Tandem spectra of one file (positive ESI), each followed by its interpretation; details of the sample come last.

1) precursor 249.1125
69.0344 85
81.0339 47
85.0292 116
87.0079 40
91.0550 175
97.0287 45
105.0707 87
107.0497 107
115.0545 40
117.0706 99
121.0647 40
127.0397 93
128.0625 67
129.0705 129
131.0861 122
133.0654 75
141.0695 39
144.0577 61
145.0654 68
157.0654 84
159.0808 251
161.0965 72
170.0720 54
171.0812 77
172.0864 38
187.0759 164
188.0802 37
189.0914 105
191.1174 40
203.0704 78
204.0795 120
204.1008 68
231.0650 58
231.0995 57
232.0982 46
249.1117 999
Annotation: Losses from the precursor: C2H6O to 203.0704, C2H4O2 to 189.0914, C5H8O4 to 117.0706. Low-mass fragments fit 170.0720 C10H8N3+, 157.0654 C11H9O+, 131.0861 C10H11+, 129.0705 C10H9+, 127.0397 C6H7O3+, 117.0706 C9H9+, 115.0545 C9H7+, 107.0497 C7H7O+, 105.0707 C8H9+, 97.0287 C5H5O2+, 91.0550 C7H7+, 87.0079 C3H3O3+, 85.0292 C4H5O2+, 81.0339 C5H5O+. Commonly read as 91.0550 (benzyl or tropylium), though other structures fit. Retention time: 9.0 min.

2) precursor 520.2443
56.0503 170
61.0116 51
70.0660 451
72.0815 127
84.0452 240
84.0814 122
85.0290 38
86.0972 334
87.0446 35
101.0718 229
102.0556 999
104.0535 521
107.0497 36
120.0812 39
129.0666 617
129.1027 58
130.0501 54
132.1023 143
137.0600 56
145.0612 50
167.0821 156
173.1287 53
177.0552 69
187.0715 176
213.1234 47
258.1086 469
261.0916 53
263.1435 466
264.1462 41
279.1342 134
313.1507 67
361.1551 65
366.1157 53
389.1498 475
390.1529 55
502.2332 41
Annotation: Low-mass fragments fit 167.0821 C8H11N2O2+, 145.0612 C5H9N2O3+, 132.1023 C6H14NO2+, 130.0501 C5H8NO3+, 129.1027 C6H13N2O+, 129.0666 C5H9N2O2+, 102.0556 C4H8NO2+, 101.0718 C4H9N2O+, 86.0972 C5H12N+, 84.0814 C5H10N+, 84.0452 C4H6NO+, 72.0815 C4H10N+, 70.0660 C4H8N+, 56.0503 C3H6N+. Commonly read as 86.0972 (leucine or isoleucine immonium), 84.0452 (glutamate or glutamine fragment), 70.0660 (proline immonium), though other structures fit. Retention time: 8.0 min.

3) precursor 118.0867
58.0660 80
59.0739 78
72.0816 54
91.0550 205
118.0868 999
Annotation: Composition C5H12NO2+; not identified further. Retention time: 8.0 min.
Peaks:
58.0660: C3H8N+ (C2H4O2 lost)
72.0816: C4H10N+ (CH2O2 lost)
118.0868: precursor

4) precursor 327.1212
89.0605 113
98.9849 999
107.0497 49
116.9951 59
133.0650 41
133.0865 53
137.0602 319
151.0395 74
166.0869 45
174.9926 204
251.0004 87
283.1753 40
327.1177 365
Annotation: Low-mass fragments fit 151.0395 C8H7O3+, 133.0865 C6H13O3+, 89.0605 C4H9O2+. Retention time: 8.8 min.

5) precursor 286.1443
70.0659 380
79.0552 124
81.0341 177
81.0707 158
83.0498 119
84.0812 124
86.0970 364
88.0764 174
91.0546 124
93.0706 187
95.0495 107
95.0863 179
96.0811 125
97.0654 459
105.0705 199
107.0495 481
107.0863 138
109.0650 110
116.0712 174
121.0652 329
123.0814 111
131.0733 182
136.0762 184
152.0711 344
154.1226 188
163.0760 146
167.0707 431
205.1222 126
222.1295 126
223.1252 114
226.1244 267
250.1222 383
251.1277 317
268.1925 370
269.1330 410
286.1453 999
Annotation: Ion C17H20NO3+, likely [M+H]+ of C17H19NO3; structure open. Retention time: 8.6 min.
Peaks:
70.0659: C4H8N+
79.0552: C6H7+
81.0341: C5H5O+
81.0707: C6H9+
83.0498: C5H7O+
84.0812: C5H10N+
86.0970: C5H12N+
88.0764: C4H10NO+ (C13H10O2 lost)
91.0546: C7H7+ (C10H13NO3 lost)
93.0706: C7H9+ (C10H11NO3 lost)
95.0495: C6H7O+ (C11H13NO2 lost)
95.0863: C7H11+ (C10H9NO3 lost)
96.0811: C6H10N+ (C11H10O3 lost)
97.0654: C6H9O+ (C11H11NO2 lost)
105.0705: C8H9+ (C9H11NO3 lost)
107.0495: C7H7O+ (C10H13NO2 lost)
107.0863: C8H11+ (C9H9NO3 lost)
109.0650: C7H9O+ (C10H11NO2 lost)
116.0712: C5H10NO2+ (C12H10O lost)
121.0652: C8H9O+ (C9H11NO2 lost)
123.0814: C8H11O+ (C9H9NO2 lost)
131.0733: C9H9N+•
136.0762: C8H10NO+ (C9H10O2 lost)
152.0711: C8H10NO2+ (C9H10O lost)
154.1226: C9H16NO+ (C8H4O2 lost)
163.0760: C10H11O2+ (C7H9NO lost)
167.0707: C9H11O3+ (C8H9N lost)
222.1295: C16H16N+ (CH2O2 + H2O lost)
226.1244: C15H16NO+ (C2H4O2 lost)
286.1453: precursor
Ranked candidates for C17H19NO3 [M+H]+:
0.05 O=C(O)C(Cc1ccccc1)NCCc1ccc(O)cc1
0.04 3-(4-hydroxyphenyl)-2-(2-phenylethylamino)propanoic acid, O=C(O)C(Cc1ccc(O)cc1)NCCc1ccccc1
0.91 none of these

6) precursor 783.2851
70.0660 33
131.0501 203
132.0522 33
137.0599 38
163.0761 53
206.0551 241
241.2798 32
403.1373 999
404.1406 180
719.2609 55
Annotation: Composition C38H48NaO16+; not identified further. Retention time: 9.0 min.

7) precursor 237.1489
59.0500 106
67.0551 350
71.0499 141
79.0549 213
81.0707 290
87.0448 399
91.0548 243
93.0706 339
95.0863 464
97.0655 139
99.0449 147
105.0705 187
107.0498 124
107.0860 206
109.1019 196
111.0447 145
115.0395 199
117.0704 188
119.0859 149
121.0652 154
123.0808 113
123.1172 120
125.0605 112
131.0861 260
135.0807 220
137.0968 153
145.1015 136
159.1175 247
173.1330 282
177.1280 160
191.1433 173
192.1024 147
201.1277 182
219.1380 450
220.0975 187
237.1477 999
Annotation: Losses from the precursor: H2O to 219.1380, 2 H2O to 201.1277, CH2O2 to 191.1433, CH2O2 + H2O to 173.1330. Low-mass fragments fit 173.1330 C13H17+, 159.1175 C12H15+, 137.0968 C9H13O+, 135.0807 C9H11O+, 131.0861 C10H11+, 125.0605 C7H9O2+, 123.1172 C9H15+, 123.0808 C8H11O+, 121.0652 C8H9O+, 119.0859 C9H11+, 117.0704 C9H9+, 115.0395 C5H7O3+, 111.0447 C6H7O2+, 109.1019 C8H13+, 107.0860 C8H11+, 107.0498 C7H7O+, 105.0705 C8H9+, 99.0449 C5H7O2+, 97.0655 C6H9O+, 95.0863 C7H11+, 93.0706 C7H9+, 91.0548 C7H7+, 87.0448 C4H7O2+, 81.0707 C6H9+, 79.0549 C6H7+, 71.0499 C4H7O+, 67.0551 C5H7+. Commonly read as 91.0548 (benzyl or tropylium), though other structures fit. Retention time: 8.0 min.

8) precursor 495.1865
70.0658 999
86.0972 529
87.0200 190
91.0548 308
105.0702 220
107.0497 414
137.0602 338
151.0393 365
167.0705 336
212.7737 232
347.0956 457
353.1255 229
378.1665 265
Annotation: Low-mass fragments fit 107.0497 C7H7O+, 105.0702 C8H9+, 91.0548 C7H7+, 86.0972 C5H12N+, 70.0658 C4H8N+. Commonly read as 91.0548 (benzyl or tropylium), 86.0972 (leucine or isoleucine immonium), 70.0658 (proline immonium), though other structures fit. Retention time: 8.8 min.

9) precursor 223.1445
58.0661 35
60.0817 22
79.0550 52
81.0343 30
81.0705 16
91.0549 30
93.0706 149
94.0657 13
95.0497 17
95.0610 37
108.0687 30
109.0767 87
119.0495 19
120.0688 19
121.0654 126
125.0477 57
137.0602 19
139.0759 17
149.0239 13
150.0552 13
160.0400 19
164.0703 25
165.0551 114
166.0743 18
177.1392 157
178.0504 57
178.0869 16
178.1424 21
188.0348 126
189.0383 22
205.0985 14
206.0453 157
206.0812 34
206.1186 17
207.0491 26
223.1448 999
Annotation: Composition C12H19N2O2+; not identified further. Retention time: 8.2 min.
Peaks:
58.0661: C3H8N+ (C9H11NO2 lost)
60.0817: C3H10N+ (C9H9NO2 lost)
79.0550: C6H7+ (C6H12N2O2 lost)
81.0343: C5H5O+ (C7H14N2O lost)
81.0705: C6H9+ (C6H10N2O2 lost)
91.0549: C7H7+ (C5H12N2O2 lost)
93.0706: C7H9+ (C5H10N2O2 lost)
94.0657: C6H8N+ (C6H11NO2 lost)
95.0497: C6H7O+ (C6H12N2O lost)
95.0610: C5H7N2+ (C7H12O2 lost)
108.0687: C6H8N2+•
109.0767: C6H9N2+ (C6H10O2 lost)
119.0495: C8H7O+ (C4H12N2O lost)
120.0688: C7H8N2+•
121.0654: C8H9O+ (C4H10N2O lost)
125.0477: C6H7NO2+•
137.0602: C8H9O2+ (C4H10N2 lost)
139.0759: C8H11O2+ (C4H8N2 lost)
150.0552: C8H8NO2+ (C4H11N lost)
166.0743: C8H10N2O2+•
177.1392: C11H17N2+ (CH2O2 lost)
178.0869: C10H12NO2+ (C2H7N lost)
206.1186: C12H16NO2+ (NH3 lost)
223.1448: precursor

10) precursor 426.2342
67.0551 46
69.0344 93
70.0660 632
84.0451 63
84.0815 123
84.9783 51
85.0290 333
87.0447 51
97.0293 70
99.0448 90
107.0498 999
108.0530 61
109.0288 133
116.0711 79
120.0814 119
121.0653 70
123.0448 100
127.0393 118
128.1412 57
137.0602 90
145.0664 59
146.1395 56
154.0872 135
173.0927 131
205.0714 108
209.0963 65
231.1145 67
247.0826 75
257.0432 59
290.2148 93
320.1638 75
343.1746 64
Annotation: Tentative formulas, best first: C18H36NO10+ (84% of fragment height). Assuming C18H36NO10+: main product ions: 209.0963 C15H13O+, 205.0714 C8H13O6+, 154.0872 C8H12NO2+, 145.0664 C10H9O+, 137.0602 C8H9O2+, 127.0393 C6H7O3+, 123.0448 C7H7O2+, 121.0653 C8H9O+, 109.0288 C6H5O2+, 107.0498 C7H7O+, 99.0448 C5H7O2+, 97.0293 C5H5O2+, 87.0447 C4H7O2+, 85.0290 C4H5O2+, 69.0344 C4H5O+, 67.0551 C5H7+. Retention time: 8.3 min.

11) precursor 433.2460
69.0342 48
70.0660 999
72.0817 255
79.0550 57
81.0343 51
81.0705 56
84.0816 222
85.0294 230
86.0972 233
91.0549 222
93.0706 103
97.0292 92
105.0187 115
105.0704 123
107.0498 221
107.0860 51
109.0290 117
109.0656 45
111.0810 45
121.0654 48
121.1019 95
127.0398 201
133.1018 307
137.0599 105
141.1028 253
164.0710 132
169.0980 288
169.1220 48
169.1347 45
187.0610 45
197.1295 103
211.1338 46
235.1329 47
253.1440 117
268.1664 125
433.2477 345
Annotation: Low-mass fragments fit 169.0980 C8H13N2O2+, 141.1028 C7H13N2O+, 133.1018 C10H13+, 127.0398 C6H7O3+, 121.1019 C9H13+, 109.0290 C6H5O2+, 107.0860 C8H11+, 107.0498 C7H7O+, 105.0704 C8H9+, 105.0187 C3H5O4+, 97.0292 C5H5O2+, 93.0706 C7H9+, 91.0549 C7H7+, 86.0972 C5H12N+, 84.0816 C5H10N+, 81.0705 C6H9+, 81.0343 C5H5O+, 79.0550 C6H7+. Commonly read as 91.0549 (benzyl or tropylium), 86.0972 (leucine or isoleucine immonium), 84.0816 (lysine or pipecolate immonium), though other structures fit. Retention time: 9.0 min.

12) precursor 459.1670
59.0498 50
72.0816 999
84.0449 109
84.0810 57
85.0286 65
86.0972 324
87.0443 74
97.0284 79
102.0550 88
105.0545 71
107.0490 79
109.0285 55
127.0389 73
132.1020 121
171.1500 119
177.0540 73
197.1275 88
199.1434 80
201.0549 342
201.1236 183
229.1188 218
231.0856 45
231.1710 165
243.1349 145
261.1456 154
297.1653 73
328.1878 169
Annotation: Low-mass fragments fit 171.1500 C9H19N2O+, 87.0443 C4H7O2+, 86.0972 C5H12N+, 85.0286 C4H5O2+, 84.0810 C5H10N+, 84.0449 C4H6NO+, 72.0816 C4H10N+. Commonly read as 86.0972 (leucine or isoleucine immonium), though other structures fit. Retention time: 8.8 min.

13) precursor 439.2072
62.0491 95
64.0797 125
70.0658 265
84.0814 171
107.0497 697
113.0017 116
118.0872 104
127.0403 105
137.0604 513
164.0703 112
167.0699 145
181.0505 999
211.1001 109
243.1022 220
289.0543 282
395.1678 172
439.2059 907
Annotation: Low-mass fragments fit 137.0604 C8H9O2+, 118.0872 C5H12NO2+, 107.0497 C7H7O+, 84.0814 C5H10N+, 70.0658 C4H8N+. Commonly read as 84.0814 (lysine or pipecolate immonium), 70.0658 (proline immonium), though other structures fit. Retention time: 9.0 min.

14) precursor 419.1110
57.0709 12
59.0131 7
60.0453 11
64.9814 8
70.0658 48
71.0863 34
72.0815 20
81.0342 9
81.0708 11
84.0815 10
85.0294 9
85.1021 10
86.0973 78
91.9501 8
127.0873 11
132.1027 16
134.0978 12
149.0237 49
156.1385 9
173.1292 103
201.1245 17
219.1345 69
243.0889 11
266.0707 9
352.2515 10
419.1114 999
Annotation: Low-mass fragments fit 173.1292 C8H17N2O2+, 149.0237 C8H5O3+, 132.1027 C6H14NO2+, 127.0873 C6H11N2O+, 86.0973 C5H12N+, 85.1021 C6H13+, 85.0294 C4H5O2+, 84.0815 C5H10N+, 81.0708 C6H9+, 81.0342 C5H5O+, 72.0815 C4H10N+, 71.0863 C5H11+, 70.0658 C4H8N+, 59.0131 C2H3O2+. Commonly read as 149.0237 (phthalate), 86.0973 (leucine or isoleucine immonium), 70.0658 (proline immonium), though other structures fit. Retention time: 9.0 min.

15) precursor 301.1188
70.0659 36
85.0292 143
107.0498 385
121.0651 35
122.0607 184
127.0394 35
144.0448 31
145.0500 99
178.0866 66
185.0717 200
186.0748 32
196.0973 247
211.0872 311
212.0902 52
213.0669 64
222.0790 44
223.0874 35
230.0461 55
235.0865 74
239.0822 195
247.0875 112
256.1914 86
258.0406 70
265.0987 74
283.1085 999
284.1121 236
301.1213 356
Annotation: Tentatively 3,4,5-trihydroxy-1-(9H-pyrido[3,4-b]indol-1-yl)pentan-1-one, O=C(CC(O)C(O)CO)c1nccc2c1[nH]c1ccccc12 (C16H16N2O4, [M+H]+). Retention time: 8.4 min.
Peaks:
85.0292: C4H5O2+
107.0498: C7H7O+ (C9H10N2O3 lost)
122.0607: C7H8NO+ (C9H9NO3 lost)
145.0500: C6H9O4+ (C10H8N2 lost)
178.0866: C10H12NO2+ (C6H5NO2 lost)
185.0717: C11H9N2O+ (C5H8O3 lost)
196.0973: C10H14NO3+ (C6H3NO lost)
211.0872: C13H11N2O+ (C3H6O3 lost)
213.0669: C12H9N2O2+ (C4H8O2 lost)
230.0461: C12H8NO4+ (C4H9N lost)
239.0822: C14H11N2O2+ (C2H6O2 lost)
247.0875: C16H11N2O+ (3 H2O lost)
265.0987: C16H13N2O2+ (2 H2O lost)
283.1085: C16H15N2O3+ (H2O lost)
301.1213: precursor
Ranked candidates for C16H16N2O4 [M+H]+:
0.62 3,4,5-trihydroxy-1-(9H-pyrido[3,4-b]indol-1-yl)pentan-1-one, O=C(CC(O)C(O)CO)c1nccc2c1[nH]c1ccccc12
0.05 3,4,5-trihydroxy-2-(9H-pyrido[3,4-b]indol-1-yl)pentanal, O=CC(c1nccc2c1[nH]c1ccccc12)C(O)C(O)CO
0.33 none of these

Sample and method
Organism: Cyrtopodium glutiniferum
Instrument: Q Exactive Plus
Preparation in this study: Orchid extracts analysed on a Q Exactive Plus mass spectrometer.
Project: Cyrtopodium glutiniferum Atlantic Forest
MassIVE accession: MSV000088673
